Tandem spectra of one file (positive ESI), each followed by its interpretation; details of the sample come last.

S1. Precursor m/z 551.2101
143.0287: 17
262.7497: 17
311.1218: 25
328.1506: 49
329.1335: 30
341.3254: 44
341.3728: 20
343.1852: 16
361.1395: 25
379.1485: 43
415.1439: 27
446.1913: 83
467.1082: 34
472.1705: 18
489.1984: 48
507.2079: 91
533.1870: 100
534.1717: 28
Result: Best ion formula, uncertain: C26H32N4NaO8+. Another ion of the same compound would help confirm this. Eluted at 4.8 min.

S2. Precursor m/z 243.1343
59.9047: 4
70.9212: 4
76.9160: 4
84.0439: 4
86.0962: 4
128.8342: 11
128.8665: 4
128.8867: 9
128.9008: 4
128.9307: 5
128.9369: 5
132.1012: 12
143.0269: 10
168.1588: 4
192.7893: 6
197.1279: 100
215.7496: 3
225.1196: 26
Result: Likely formula C11H18N2O4 ([M+H]+, ion C11H19N2O4+). This scan alone may not settle the call. Eluted at 5.2 min.
Structure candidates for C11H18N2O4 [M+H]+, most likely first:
Pyroglutamylleucine, CC(C)CC(NC(=O)C1CCC(=O)N1)C(=O)O (0.30)
PyroglutamylIsoleucine, CCC(C)C(NC(=O)C1CCC(=O)N1)C(=O)O (0.10)
not listed (0.60)
Peak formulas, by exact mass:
197.1279 C10H17N2O2+ loss of CH2O2
132.1012 C6H14NO2+ loss of C5H5NO2

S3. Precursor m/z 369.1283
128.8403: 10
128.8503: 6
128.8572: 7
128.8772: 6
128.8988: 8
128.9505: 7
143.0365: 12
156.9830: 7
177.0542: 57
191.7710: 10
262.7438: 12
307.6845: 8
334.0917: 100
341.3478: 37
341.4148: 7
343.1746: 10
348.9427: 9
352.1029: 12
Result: Best ion formula, uncertain: C16H21N2O8+. This scan alone may not settle the call. Eluted at 5.5 min.
Peak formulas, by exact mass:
352.1029 C16H18NO8+ loss of NH3
334.0917 C16H16NO7+ loss of H2O + NH3
177.0542 C10H9O3+ loss of C6H12N2O5

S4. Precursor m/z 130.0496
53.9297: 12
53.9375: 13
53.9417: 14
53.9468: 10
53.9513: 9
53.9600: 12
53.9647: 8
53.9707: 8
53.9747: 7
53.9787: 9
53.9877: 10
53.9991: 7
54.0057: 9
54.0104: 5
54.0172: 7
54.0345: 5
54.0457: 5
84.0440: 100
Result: The ion is C5H8NO3+. This scan alone may not settle the call. Eluted at 5.8 min.
Structure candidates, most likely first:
Pyroglutamic acid, O=C1CCC(C(=O)O)N1 as [M+H]+ (0.19)
4-hydroxy-2,3-dihydro-1H-pyrrole-2-carboxylic acid, O=C(O)C1CC(O)=CN1 as [M+H]+ (0.07)
1-formylazetidine-2-carboxylic acid, O=CN1CCC1C(=O)O as [M+H]+ (0.05)
glutamic acid, NC(CCC(=O)O)C(=O)O as [M+H-H2O]+ (0.03)
not listed (0.66)
Peak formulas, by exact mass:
84.0440 C4H6NO+ loss of CH2O2
54.0345 C3H4N+ loss of C2H4O3

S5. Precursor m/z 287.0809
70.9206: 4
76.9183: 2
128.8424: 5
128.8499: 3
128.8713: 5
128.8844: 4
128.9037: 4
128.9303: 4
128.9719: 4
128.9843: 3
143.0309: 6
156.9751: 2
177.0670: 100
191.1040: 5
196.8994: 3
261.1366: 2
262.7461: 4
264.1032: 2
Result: Best ion formula, uncertain: C9H21O6P2+. This scan alone may not settle the call. Eluted at 5.9 min.
Structure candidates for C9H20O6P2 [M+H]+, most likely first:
CCC1(COP(C)(=O)OC)COP(C)(=O)OC1 (0.24)
not listed (0.76)
Peak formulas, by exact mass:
177.0670 C7H14O3P+ loss of C2H7O3P

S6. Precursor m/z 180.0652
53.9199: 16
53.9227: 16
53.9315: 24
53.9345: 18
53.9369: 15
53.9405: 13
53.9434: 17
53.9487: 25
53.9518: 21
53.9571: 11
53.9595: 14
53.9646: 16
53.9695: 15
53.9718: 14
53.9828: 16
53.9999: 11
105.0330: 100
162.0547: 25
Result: Tentatively Hippuric acid, O=C(O)CNC(=O)c1ccccc1 or a related isomer (C9H9NO3, [M+H]+). Some main peaks are unassigned, so the spectrum may be mixed. Eluted at 5.9 min.

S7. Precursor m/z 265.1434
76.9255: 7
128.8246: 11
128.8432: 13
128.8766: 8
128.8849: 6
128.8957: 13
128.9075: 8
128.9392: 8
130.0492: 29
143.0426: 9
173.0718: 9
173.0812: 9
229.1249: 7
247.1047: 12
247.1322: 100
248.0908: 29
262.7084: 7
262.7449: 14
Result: [M+H]+ of C15H20O4; best candidate, uncertain: Gamma-CEHC, Cc1c(O)cc2c(c1C)OC(C)(CCC(=O)O)CC2. Some main peaks are unassigned, so the spectrum may be mixed. Eluted at 6.0 min.

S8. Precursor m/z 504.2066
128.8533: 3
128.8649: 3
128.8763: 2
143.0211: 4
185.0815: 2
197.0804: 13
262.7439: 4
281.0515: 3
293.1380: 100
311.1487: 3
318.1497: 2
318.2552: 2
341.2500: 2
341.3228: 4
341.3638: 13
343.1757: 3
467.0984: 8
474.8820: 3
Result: Best ion formula, uncertain: C22H34NO12+. Eluted at 6.4 min.
Peak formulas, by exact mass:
293.1380 C16H21O5+
197.0804 C10H13O4+

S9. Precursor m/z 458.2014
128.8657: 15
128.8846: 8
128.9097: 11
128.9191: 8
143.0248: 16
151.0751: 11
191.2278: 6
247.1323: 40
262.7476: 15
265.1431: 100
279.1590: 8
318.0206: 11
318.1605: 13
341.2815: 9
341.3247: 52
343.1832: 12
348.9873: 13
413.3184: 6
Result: Best ion formula, uncertain: C21H32NO10+. Eluted at 6.7 min.

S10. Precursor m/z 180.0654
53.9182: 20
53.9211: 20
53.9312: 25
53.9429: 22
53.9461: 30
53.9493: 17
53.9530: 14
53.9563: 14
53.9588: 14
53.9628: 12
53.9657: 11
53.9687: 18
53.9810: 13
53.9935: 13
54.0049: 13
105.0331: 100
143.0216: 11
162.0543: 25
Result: The ion is C9H10NO3+. This scan alone may not settle the call. Some main peaks are unassigned, so the spectrum may be mixed. Eluted at 6.7 min.

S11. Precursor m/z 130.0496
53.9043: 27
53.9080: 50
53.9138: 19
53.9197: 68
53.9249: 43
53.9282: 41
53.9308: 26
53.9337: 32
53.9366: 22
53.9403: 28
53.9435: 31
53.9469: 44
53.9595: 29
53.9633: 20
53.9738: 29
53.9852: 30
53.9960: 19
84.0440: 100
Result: Likely formula C5H7NO3 ([M+H]+, ion C5H8NO3+). Some main peaks are unassigned, so the spectrum may be mixed. Eluted at 7.4 min.

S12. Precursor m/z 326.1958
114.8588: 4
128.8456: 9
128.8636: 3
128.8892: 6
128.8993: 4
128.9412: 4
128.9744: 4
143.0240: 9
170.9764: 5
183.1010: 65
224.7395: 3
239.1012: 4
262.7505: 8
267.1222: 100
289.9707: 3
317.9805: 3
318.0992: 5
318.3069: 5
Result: Best ion formula, uncertain: C17H28NO5+. Eluted at 7.5 min.
Peak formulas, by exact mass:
267.1222 C14H19O5+ loss of C3H9N
183.1010 C10H15O3+ loss of C7H13NO2

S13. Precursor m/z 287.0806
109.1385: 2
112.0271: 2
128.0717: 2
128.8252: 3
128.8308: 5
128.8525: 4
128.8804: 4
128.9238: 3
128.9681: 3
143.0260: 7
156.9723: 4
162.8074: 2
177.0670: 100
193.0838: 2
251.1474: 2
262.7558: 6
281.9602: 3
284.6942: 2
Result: Best ion formula, uncertain: C9H21O6P2+. This scan alone may not settle the call. Eluted at 7.6 min.
Structure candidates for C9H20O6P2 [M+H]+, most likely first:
CCC1(COP(C)(=O)OC)COP(C)(=O)OC1 (0.24)
not listed (0.76)
Peak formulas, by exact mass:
177.0670 C7H14O3P+ loss of C2H7O3P

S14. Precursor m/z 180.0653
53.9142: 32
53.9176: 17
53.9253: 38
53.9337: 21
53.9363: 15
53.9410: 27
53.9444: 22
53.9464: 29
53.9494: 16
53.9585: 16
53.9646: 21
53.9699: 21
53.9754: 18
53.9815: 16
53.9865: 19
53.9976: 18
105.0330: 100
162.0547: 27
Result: Tentatively Hippuric acid, O=C(O)CNC(=O)c1ccccc1 or a related isomer (C9H9NO3, [M+H]+). Some main peaks are unassigned, so the spectrum may be mixed. Eluted at 7.6 min.

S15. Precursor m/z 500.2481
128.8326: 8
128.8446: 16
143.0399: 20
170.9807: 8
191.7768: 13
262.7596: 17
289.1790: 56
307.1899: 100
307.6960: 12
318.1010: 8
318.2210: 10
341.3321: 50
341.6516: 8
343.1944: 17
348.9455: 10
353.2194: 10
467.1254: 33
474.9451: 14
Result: Likely formula C24H34O10 ([M+NH4]+, ion C24H38NO10+). This scan alone may not settle the call. Eluted at 8.1 min.
Peak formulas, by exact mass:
353.2194 C19H31NO5+•
343.1944 C14H31O9+ loss of C10H7NO
318.2210 C23H28N+ loss of CH10O10
307.1899 C18H27O4+ loss of C6H11NO6
289.1790 C18H25O3+

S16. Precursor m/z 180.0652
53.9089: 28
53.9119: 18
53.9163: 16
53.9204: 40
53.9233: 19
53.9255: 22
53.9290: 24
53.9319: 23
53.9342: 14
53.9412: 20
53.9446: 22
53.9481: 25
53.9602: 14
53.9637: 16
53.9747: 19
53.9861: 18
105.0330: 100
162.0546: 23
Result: Tentatively Hippuric acid, O=C(O)CNC(=O)c1ccccc1 or a related isomer (C9H9NO3, [M+H]+). Some main peaks are unassigned, so the spectrum may be mixed. Eluted at 8.4 min.

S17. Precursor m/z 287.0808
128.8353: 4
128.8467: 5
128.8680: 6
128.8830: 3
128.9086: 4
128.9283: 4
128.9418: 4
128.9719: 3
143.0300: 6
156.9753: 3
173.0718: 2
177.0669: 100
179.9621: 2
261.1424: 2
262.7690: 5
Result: Likely formula C9H20O6P2 ([M+H]+, ion C9H21O6P2+). This scan alone may not settle the call. Eluted at 8.4 min.
Structure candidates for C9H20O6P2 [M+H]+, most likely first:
CCC1(COP(C)(=O)OC)COP(C)(=O)OC1 (0.24)
not listed (0.76)
Peak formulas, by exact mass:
177.0669 C7H14O3P+ loss of C2H7O3P

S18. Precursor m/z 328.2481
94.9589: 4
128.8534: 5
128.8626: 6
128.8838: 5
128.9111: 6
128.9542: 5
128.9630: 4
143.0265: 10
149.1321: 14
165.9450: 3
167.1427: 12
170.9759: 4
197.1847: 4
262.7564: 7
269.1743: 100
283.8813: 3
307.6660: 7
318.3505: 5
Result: The ion is C18H34NO4+. This scan alone may not settle the call. Eluted at 8.6 min.
Peak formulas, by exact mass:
269.1743 C15H25O4+ loss of C3H9N
167.1427 C11H19O+ loss of C7H15NO3
149.1321 C11H17+ loss of C7H17NO4

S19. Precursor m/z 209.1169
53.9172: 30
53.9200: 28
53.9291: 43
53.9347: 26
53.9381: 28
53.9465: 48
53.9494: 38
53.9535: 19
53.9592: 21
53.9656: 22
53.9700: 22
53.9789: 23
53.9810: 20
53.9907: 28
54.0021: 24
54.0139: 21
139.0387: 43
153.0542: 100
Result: The ion is C12H17O3+. Some main peaks are unassigned, so the spectrum may be mixed. Eluted at 8.7 min.

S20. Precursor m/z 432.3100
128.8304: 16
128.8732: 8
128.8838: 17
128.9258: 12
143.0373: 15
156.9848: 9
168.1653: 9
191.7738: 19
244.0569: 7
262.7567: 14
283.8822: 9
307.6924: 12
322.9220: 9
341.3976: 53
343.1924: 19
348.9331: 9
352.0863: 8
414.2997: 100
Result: The ion is C26H42NO4+. Some main peaks are unassigned, so the spectrum may be mixed. Eluted at 8.8 min.

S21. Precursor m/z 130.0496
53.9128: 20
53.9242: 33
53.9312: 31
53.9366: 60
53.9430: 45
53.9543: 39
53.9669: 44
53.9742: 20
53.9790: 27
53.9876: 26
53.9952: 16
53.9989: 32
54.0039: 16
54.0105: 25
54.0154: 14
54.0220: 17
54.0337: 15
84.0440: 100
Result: The ion is C5H8NO3+. This scan alone may not settle the call. Some main peaks are unassigned, so the spectrum may be mixed. Eluted at 9.1 min.

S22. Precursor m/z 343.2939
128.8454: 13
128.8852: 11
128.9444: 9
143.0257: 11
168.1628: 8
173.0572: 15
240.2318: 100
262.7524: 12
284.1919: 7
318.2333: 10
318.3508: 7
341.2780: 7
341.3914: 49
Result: Best ion formula, uncertain: C19H39N2O3+. This scan alone may not settle the call. Eluted at 9.2 min.

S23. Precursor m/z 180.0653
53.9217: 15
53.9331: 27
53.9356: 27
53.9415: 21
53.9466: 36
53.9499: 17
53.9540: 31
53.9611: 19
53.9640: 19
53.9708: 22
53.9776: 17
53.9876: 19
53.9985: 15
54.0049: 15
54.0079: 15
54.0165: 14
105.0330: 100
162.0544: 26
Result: The ion is C9H10NO3+. This scan alone may not settle the call. Some main peaks are unassigned, so the spectrum may be mixed. Eluted at 9.2 min.

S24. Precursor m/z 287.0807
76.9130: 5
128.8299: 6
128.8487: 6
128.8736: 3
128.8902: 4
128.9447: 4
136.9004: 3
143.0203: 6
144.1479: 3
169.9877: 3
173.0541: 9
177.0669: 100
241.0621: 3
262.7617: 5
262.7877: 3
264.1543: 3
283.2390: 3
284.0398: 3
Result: [M+H]+ of C9H20O6P2; best candidate, uncertain: CCC1(COP(C)(=O)OC)COP(C)(=O)OC1. This scan alone may not settle the call. Eluted at 9.2 min.
Structure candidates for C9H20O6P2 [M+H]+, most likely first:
CCC1(COP(C)(=O)OC)COP(C)(=O)OC1 (0.62)
not listed (0.38)
Peak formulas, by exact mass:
177.0669 C7H14O3P+ loss of C2H7O3P

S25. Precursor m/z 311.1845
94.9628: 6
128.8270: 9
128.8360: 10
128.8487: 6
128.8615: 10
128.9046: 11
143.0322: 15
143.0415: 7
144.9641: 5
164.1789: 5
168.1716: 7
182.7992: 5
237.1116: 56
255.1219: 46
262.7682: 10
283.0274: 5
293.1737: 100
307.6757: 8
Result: Likely formula C17H26O5 ([M+H]+, ion C17H27O5+). This scan alone may not settle the call. Eluted at 9.7 min.
Peak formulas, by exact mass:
293.1737 C17H25O4+ loss of H2O
255.1219 C13H19O5+ loss of C4H8
237.1116 C13H17O4+ loss of C4H10O

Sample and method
Organism: Homo sapiens
MS platform: LTQ Orbitrap
Sample metadata: method: positive ionization, DDA, LTQ Orbitrap; time: 120 min; material: urine; treatment: blueberry (Vaccinium corymbosum) supplement
Dataset: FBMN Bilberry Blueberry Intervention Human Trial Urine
